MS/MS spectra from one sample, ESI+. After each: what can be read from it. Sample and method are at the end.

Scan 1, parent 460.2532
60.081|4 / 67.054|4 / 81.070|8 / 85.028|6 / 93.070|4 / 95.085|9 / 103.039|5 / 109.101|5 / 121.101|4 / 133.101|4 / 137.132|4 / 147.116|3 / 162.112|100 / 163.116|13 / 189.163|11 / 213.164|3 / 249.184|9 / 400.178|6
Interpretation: The ion is C22H38NO9+. This scan alone may not settle the call. tR 5.0 min.
Fragment ions: 67.054 C5H7+; 81.070 C6H9+; 85.028 C4H5O2+; 95.085 C7H11+; 103.039 C4H7O3+; 109.101 C8H13+; 162.112 C7H16NO3+; 189.163 C14H21+; 249.184 C16H25O2+

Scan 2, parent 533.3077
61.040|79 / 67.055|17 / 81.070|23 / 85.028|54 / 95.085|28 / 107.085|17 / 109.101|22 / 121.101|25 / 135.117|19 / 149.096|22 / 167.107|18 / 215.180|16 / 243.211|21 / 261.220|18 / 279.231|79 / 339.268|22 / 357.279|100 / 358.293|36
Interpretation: Low-mass fragments fit 167.107 C10H15O2+, 149.096 C10H13O+, 135.117 C10H15+, 121.101 C9H13+, 109.101 C8H13+, 107.085 C8H11+, 95.085 C7H11+, 85.028 C4H5O2+, 81.070 C6H9+, 67.055 C5H7+. Candidate ion formulas, none certain: C25H45N2O10+ 0.13. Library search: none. tR 5.0 min.

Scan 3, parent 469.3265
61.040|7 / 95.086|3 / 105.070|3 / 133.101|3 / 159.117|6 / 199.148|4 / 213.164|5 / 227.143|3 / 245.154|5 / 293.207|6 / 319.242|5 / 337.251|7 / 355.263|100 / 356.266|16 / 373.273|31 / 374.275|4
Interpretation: Ion C25H45N2O6+, likely [M+NH4]+ of C25H41NO6; structure open. tR 5.0 min.
Possible structures for C25H41NO6 [M+NH4]+ (probability): CC(CCC(=O)O)C1CCC2C3C(O)CC4CC(OC(N)=O)CCC4(C)C3CC(O)C12C (in silico) 22%; not listed 78%
Fragment ions: 159.117 C12H15+; 199.148 C15H19+; 213.164 C16H21+; 245.154 C16H21O2+; 293.207 C13H29N2O5+; 319.242 C24H31+; 337.251 C24H33O+; 355.263 C24H35O2+; 373.273 C24H37O3+

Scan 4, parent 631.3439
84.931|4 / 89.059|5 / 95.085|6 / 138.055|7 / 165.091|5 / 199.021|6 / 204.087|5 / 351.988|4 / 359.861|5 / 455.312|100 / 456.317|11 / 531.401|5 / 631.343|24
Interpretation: Ion C33H52NaO10+, likely [M+Na]+ of C33H52O10; structure open. tR 4.9 min.
Fragment ions: 89.059 C4H9O2+; 95.085 C7H11+; 165.091 C10H13O2+; 199.021 C6H8NaO6+; 455.312 C27H44NaO4+; 631.343 C33H52NaO10+ (precursor)

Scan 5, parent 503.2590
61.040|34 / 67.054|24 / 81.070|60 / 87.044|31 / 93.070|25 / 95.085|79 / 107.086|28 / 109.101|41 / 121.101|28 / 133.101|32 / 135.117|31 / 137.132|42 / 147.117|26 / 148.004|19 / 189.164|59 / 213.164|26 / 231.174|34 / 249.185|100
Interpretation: Tentative composition C26H40NaO8+. This scan alone may not settle the call. tR 4.9 min.
Fragment ions: 67.054 C5H7+; 81.070 C6H9+; 87.044 C4H7O2+; 93.070 C7H9+; 95.085 C7H11+; 107.086 C8H11+; 109.101 C8H13+; 121.101 C9H13+; 133.101 C10H13+; 135.117 C10H15+; 137.132 C10H17+; 147.117 C11H15+; 189.164 C14H21+; 213.164 C16H21+; 231.174 C16H23O+; 249.185 C16H25O2+

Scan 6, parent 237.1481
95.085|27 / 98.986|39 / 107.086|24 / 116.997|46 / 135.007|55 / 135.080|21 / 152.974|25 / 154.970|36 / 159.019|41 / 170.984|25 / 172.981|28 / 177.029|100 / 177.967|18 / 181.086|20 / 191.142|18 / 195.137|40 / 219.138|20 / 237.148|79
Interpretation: Tentative composition C14H21O3+. Some main peaks are unassigned, so the spectrum may be mixed. tR 5.0 min.

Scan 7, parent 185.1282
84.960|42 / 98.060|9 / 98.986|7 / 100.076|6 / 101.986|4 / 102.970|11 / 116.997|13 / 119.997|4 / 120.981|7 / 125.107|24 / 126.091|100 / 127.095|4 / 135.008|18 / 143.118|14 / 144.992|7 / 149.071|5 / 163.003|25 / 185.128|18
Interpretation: Ion C9H17N2O2+, likely [M+H]+ of C9H16N2O2; structure open. tR 5.0 min.
Possible structures for C9H16N2O2 [M+H]+ (probability): N-[3-(2-oxopyrrolidin-1-yl)propyl]acetamide, CC(=O)NCCCN1CCCC1=O 46%; not listed 54%
Fragment ions: 98.060 C5H8NO+; 100.076 C5H10NO+; 125.107 C7H13N2+; 126.091 C7H12NO+; 143.118 C7H15N2O+; 185.128 C9H17N2O2+ (precursor)

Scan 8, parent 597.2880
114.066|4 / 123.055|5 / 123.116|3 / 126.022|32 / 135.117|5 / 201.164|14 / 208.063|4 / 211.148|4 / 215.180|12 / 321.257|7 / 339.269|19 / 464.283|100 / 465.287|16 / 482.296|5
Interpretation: Tentative composition C26H49N2O9S2+. tR 5.0 min.

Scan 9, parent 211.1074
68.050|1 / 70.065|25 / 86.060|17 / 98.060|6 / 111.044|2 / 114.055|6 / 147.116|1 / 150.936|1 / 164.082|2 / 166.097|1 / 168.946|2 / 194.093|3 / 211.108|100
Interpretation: [M+H]+ of C10H14N2O3; a weak lead is Cyclic-Pro-hyp, O=C1C2CC(O)CN2C(=O)C2CCCN12 or something close to it. tR 5.0 min.
Possible structures for C10H14N2O3 [M+H]+ (probability): Cyclic-Pro-hyp, O=C1C2CC(O)CN2C(=O)C2CCCN12 61%; not listed 39%
Fragment ions: 70.065 C4H8N+; 86.060 C4H8NO+; 98.060 C5H8NO+; 111.044 C6H7O2+; 114.055 C5H8NO2+; 211.108 C10H15N2O3+ (precursor)

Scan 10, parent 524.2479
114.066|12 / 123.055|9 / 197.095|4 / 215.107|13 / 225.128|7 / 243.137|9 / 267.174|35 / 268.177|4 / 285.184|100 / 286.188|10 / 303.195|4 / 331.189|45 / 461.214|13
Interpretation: Ion C26H38NO10+, likely [M+NH4]+ of C26H34O10; structure open. tR 4.9 min.
Fragment ions: 215.107 C14H15O2+; 225.128 C16H17O+; 243.137 C16H19O2+; 267.174 C19H23O+; 285.184 C19H25O2+; 331.189 C20H27O4+

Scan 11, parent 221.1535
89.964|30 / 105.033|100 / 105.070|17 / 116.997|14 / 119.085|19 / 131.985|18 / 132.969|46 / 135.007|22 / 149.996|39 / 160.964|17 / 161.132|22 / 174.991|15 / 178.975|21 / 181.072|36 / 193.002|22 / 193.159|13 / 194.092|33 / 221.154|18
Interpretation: Tentative composition C14H21O2+. Some main peaks are unassigned, so the spectrum may be mixed. tR 4.9 min.

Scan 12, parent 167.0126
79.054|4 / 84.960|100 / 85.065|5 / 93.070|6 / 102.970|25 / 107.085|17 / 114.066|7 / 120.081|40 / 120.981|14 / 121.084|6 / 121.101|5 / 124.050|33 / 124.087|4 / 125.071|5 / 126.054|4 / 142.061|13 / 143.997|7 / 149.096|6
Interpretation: Likely inorganic or metal-containing ion. This scan alone may not settle the call. tR 4.9 min.

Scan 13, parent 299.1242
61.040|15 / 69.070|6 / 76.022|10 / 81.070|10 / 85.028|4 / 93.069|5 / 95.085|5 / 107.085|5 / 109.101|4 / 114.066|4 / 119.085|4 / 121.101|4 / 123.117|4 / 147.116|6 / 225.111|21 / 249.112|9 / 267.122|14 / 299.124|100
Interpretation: Tentative composition C16H20NaO4+. Another ion of the same compound would help confirm this. tR 5.0 min.
Fragment ions: 69.070 C5H9+; 81.070 C6H9+; 85.028 C4H5O2+; 93.069 C7H9+; 95.085 C7H11+; 107.085 C8H11+; 109.101 C8H13+; 119.085 C9H11+; 121.101 C9H13+; 123.117 C9H15+; 147.116 C11H15+; 249.112 C14H17O4+; 299.124 C16H20NaO4+ (precursor)

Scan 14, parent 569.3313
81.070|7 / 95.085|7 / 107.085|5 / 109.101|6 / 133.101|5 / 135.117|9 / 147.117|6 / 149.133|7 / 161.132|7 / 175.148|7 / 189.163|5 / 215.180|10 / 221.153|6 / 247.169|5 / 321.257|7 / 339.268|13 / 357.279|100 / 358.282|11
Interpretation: Likely CC(CCC(=O)O)C1CCC2C3C(O)CC4CC(OC5OC(C(=O)O)C(O)C(O)C5O)CCC4(C)C3CCC12C or a close isomer (C30H48O10, [M+H]+). Likely class: Steroids and steroid derivatives. tR 5.0 min.
Fragment ions: 81.070 C6H9+; 95.085 C7H11+; 107.085 C8H11+; 109.101 C8H13+; 133.101 C10H13+; 135.117 C10H15+; 147.117 C11H15+; 149.133 C11H17+; 161.132 C12H17+; 175.148 C13H19+; 189.163 C14H21+; 215.180 C16H23+; 221.153 C14H21O2+; 247.169 C16H23O2+; 339.268 C24H35O+; 357.279 C24H37O2+

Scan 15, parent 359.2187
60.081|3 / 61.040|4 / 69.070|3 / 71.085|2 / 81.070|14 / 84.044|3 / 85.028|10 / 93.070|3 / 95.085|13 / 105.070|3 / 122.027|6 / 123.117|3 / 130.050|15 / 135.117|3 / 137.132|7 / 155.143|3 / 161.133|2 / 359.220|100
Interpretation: Tentative composition C20H32NaO4+. Another ion of the same compound would help confirm this. tR 4.9 min.
Fragment ions: 69.070 C5H9+; 71.085 C5H11+; 81.070 C6H9+; 85.028 C4H5O2+; 93.070 C7H9+; 95.085 C7H11+; 105.070 C8H9+; 123.117 C9H15+; 135.117 C10H15+; 137.132 C10H17+; 155.143 C10H19O+; 161.133 C12H17+; 359.220 C20H32NaO4+ (precursor)

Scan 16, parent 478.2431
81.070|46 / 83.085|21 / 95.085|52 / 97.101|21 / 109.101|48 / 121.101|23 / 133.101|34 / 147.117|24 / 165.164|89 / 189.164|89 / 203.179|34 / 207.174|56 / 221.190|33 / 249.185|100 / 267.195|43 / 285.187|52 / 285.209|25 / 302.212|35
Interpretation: Tentative composition C25H36NO8+. Another ion of the same compound would help confirm this. tR 4.9 min.
Fragment ions: 81.070 C6H9+; 83.085 C6H11+; 95.085 C7H11+; 97.101 C7H13+; 109.101 C8H13+; 121.101 C9H13+; 133.101 C10H13+; 147.117 C11H15+; 165.164 C12H21+; 189.164 C14H21+; 203.179 C15H23+; 207.174 C14H23O+; 221.190 C15H25O+; 249.185 C16H25O2+; 267.195 C16H27O3+; 285.209 C19H27NO+•; 302.212 C19H28NO2+

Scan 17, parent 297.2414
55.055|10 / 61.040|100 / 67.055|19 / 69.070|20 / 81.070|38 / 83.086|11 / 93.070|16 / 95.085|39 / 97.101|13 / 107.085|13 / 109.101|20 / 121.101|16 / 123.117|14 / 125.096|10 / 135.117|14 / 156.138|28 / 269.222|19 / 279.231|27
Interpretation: Tentative composition C18H33O3+. tR 4.9 min.
Fragment ions: 55.055 C4H7+; 67.055 C5H7+; 69.070 C5H9+; 81.070 C6H9+; 83.086 C6H11+; 93.070 C7H9+; 95.085 C7H11+; 97.101 C7H13+; 107.085 C8H11+; 109.101 C8H13+; 121.101 C9H13+; 123.117 C9H15+; 125.096 C8H13O+; 135.117 C10H15+; 279.231 C18H31O2+

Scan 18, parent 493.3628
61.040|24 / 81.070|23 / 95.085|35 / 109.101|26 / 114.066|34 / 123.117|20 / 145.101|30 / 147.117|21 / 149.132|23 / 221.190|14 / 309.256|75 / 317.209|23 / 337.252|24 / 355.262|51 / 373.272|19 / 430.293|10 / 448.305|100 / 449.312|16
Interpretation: Mass differences fit C2H7N to 448.305. Low-mass fragments fit 149.132 C11H17+, 147.117 C11H15+, 145.101 C11H13+, 123.117 C9H15+, 114.066 C4H8N3O+, 109.101 C8H13+, 95.085 C7H11+, 81.070 C6H9+. No confident formula. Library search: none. tR 4.8 min.

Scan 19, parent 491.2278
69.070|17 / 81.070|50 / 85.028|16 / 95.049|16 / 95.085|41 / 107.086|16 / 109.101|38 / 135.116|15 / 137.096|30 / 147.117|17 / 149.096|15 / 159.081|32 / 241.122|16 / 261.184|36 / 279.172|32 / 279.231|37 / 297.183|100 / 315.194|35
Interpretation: Ion C26H35O9+, likely [M+H]+ of C26H34O9; structure open. tR 4.9 min.
Possible structures for C26H34O9 [M+H]+ (probability): 4-Ketoretinoic acid glucuronide, CC(C=CC1=C(C)C(=O)CCC1(C)C)=CC=CC(C)=CC(=O)OC1OC(C(=O)O)C(O)C(O)C1O 33%; 4-Oxo-9-cis-retinoyl-beta-glucuronide, CC(C=CC1=C(C)CCC(=O)C1(C)C)=CC=CC(C)=CC(=O)OC1OC(C(=O)O)C(O)C(O)C1O 11%; not listed 56%
Fragment ions: 69.070 C5H9+; 81.070 C6H9+; 85.028 C4H5O2+; 95.049 C6H7O+; 95.085 C7H11+; 107.086 C8H11+; 109.101 C8H13+; 135.116 C10H15+; 137.096 C9H13O+; 147.117 C11H15+; 149.096 C10H13O+; 159.081 C11H11O+; 241.122 C16H17O2+; 261.184 C17H25O2+; 279.231 C18H31O2+; 315.194 C20H27O3+

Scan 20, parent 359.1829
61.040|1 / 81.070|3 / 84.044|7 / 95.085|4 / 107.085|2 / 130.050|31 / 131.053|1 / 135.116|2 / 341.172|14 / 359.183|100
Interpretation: Tentative composition C19H28NaO5+. This scan alone may not settle the call. tR 4.9 min.

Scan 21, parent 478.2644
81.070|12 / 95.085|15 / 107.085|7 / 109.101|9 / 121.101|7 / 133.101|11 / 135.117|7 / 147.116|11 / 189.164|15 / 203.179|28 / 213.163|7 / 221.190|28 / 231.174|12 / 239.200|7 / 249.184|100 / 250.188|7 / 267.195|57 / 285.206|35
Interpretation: Ion C22H40NO10+, likely [M+NH4]+ of C22H36O10; structure open. tR 4.9 min.
Fragment ions: 81.070 C6H9+; 95.085 C7H11+; 107.085 C8H11+; 109.101 C8H13+; 121.101 C9H13+; 133.101 C10H13+; 135.117 C10H15+; 147.116 C11H15+; 189.164 C14H21+; 203.179 C15H23+; 213.163 C16H21+; 221.190 C15H25O+; 231.174 C16H23O+; 239.200 C15H27O2+; 249.184 C16H25O2+; 267.195 C16H27O3+; 285.206 C16H29O4+

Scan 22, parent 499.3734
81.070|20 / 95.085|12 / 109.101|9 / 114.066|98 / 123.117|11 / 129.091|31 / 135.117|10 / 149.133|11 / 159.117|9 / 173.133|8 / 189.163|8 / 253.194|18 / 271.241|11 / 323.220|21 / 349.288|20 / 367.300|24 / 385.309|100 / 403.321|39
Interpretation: Low-mass fragments fit 173.133 C13H17+, 159.117 C12H15+, 149.133 C11H17+, 135.117 C10H15+, 129.091 C7H13O2+, 123.117 C9H15+, 114.066 C4H8N3O+, 109.101 C8H13+, 95.085 C7H11+, 81.070 C6H9+. No confident formula. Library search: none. tR 4.8 min.

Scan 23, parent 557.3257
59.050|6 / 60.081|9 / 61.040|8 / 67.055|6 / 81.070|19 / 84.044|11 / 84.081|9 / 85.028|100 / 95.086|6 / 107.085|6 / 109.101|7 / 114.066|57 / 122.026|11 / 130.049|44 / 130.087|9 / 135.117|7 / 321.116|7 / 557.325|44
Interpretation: Low-mass fragments fit 135.117 C10H15+, 130.087 C6H12NO2+, 130.049 C5H8NO3+, 114.066 C4H8N3O+, 109.101 C8H13+, 95.086 C7H11+, 85.028 C4H5O2+, 84.081 C5H10N+, 84.044 C4H6NO+, 81.070 C6H9+, 67.055 C5H7+, 60.081 C3H10N+, 59.050 C3H7O+. Commonly read as 85.028 (the acylcarnitine marker), though other structures fit. No confident formula. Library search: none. tR 4.9 min.

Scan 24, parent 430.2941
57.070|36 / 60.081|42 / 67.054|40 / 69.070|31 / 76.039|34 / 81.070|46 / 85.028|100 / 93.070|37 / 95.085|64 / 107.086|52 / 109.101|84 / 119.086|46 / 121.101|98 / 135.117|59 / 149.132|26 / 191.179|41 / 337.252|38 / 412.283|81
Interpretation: [M+H-2H2O]+ of C26H43NO6; a weak lead is glycohyocholic acid, CC(CCC(=O)NCC(=O)O)C1CCC2C3C(O)C(O)C4CC(O)CCC4(C)C3CCC12C or something close to it. This scan alone may not settle the call. tR 5.0 min.
Possible structures for C26H43NO6 [M+H-2H2O]+ (probability): glycohyocholic acid, CC(CCC(=O)NCC(=O)O)C1CCC2C3C(O)C(O)C4CC(O)CCC4(C)C3CCC12C 7%; glycocholic acid, CC(CCC(=O)NCC(=O)O)C1CCC2C3C(O)CC4CC(O)CCC4(C)C3CC(O)C12C 6%; CC(CCC(=O)NCC(=O)O)C1CCC2C3(O)CCC4CC(O)CCC4(C)C3CC(O)C12C 3%; not listed 84%
Fragment ions: 57.070 C4H9+; 60.081 C3H10N+; 67.054 C5H7+; 69.070 C5H9+; 76.039 C2H6NO2+; 81.070 C6H9+; 85.028 C4H5O2+; 93.070 C7H9+; 95.085 C7H11+; 107.086 C8H11+; 109.101 C8H13+; 119.086 C9H11+; 121.101 C9H13+; 135.117 C10H15+; 149.132 C11H17+; 191.179 C14H23+; 337.252 C24H33O+; 412.283 C26H38NO3+

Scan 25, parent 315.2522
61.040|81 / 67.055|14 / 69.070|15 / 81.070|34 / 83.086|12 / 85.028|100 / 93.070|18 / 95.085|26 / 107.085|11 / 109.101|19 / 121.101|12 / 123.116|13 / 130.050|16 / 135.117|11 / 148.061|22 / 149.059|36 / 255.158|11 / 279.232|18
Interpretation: Ion C18H35O4+, likely [M+H]+ of C18H34O4; structure open. tR 4.8 min.
Fragment ions: 67.055 C5H7+; 69.070 C5H9+; 81.070 C6H9+; 83.086 C6H11+; 85.028 C4H5O2+; 93.070 C7H9+; 95.085 C7H11+; 107.085 C8H11+; 109.101 C8H13+; 121.101 C9H13+; 123.116 C9H15+; 135.117 C10H15+; 279.232 C18H31O2+

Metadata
Sample origin: Homo sapiens
MS platform: Q Exactive
Preparation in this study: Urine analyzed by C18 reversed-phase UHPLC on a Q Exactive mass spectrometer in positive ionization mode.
This injection: material: urine; clinical group: healthy; method: C18 RP-UHPLC positive mode, Q Exactive
Project: SEED Grants - - Urine
